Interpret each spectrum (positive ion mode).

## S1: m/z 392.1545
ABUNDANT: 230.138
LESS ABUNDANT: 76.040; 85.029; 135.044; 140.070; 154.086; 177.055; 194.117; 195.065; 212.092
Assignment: Best ion formula, uncertain: C16H26NO10+. Collision energy 27.5.
Annotated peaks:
85.029 C4H5O2+
135.044 C8H7O2+
154.086 C8H12NO2+
177.055 C10H9O3+
194.117 C11H16NO2+
195.065 C10H11O4+
212.092 C10H14NO4+
230.138 C11H20NO4+

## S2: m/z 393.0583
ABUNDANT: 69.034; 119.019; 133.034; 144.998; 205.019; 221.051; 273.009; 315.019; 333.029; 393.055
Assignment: Not annotated. Collision energy 27.5.

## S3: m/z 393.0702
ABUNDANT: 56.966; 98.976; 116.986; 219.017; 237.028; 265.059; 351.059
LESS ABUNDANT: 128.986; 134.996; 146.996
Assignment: Losses from the precursor: C2H2O to 351.059. Collision energy 27.5.

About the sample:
Species named by the depositors: Cinnamomum camphora
Acquired on: Q Exactive
Project: Reference metabolome of Cinnamomum camphora, several tissues, redundant spectra removed
